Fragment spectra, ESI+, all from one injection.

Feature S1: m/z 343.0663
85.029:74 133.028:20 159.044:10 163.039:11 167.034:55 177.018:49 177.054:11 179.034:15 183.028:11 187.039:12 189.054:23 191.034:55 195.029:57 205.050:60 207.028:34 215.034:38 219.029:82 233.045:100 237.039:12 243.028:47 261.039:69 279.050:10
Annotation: Low-mass fragments fit 85.029 C4H5O2+. No confident formula. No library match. It comes off at 1.1 min.

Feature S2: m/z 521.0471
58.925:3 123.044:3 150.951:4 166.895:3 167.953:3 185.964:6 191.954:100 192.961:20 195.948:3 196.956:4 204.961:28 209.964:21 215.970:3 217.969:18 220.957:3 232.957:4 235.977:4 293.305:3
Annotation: Reads as inorganic or metal-containing ion. It comes off at 1.1 min.

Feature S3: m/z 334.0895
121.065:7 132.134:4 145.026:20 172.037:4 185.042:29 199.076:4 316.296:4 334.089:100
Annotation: Low-mass fragments fit 121.065 C8H9O+. No confident formula. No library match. It comes off at 1.2 min.

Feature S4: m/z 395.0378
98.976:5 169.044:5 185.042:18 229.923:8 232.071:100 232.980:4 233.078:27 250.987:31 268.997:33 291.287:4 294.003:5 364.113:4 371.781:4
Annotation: No confident formula. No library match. It comes off at 1.3 min.

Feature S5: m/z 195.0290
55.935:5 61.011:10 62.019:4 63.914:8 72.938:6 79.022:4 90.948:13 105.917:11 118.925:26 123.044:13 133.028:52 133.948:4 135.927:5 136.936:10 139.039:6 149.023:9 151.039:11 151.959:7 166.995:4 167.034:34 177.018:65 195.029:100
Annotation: Low-mass fragments fit 139.039 C7H7O3+, 123.044 C7H7O2+. No confident formula. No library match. It comes off at 1.3 min.

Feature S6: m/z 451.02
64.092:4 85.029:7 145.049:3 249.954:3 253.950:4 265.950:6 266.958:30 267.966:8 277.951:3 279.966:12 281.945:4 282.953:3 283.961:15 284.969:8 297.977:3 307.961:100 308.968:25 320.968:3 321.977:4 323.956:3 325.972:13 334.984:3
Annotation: Reads as inorganic or metal-containing ion. It comes off at 1.3 min.

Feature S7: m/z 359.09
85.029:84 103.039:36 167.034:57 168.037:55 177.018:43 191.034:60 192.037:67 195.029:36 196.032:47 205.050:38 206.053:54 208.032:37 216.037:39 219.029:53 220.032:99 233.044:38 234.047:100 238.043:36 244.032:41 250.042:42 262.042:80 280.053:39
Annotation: Likely calcium adduct ion: CaC8H23N4O7S+. It comes off at 1.4 min.

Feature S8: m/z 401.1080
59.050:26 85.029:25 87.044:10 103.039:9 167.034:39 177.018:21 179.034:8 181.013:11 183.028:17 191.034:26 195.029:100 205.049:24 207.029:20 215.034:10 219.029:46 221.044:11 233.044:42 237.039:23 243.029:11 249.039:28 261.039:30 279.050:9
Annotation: Low-mass fragments fit 103.039 C4H7O3+, 87.044 C4H7O2+, 85.029 C4H5O2+. No confident formula. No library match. It comes off at 1.4 min.

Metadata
Organism or sample type: Euphorbiaceae
Instrument: Q-Exactive Plus
Preparation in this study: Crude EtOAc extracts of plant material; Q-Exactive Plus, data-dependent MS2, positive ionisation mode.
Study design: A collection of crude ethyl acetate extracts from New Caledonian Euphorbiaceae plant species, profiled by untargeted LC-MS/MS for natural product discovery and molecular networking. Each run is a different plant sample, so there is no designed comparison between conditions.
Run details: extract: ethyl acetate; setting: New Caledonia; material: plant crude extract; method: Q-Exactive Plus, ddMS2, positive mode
Title: New Caledonian Euphorbiaceae part1
Keywords: euphorbiaceae, new-caledonia
Accession: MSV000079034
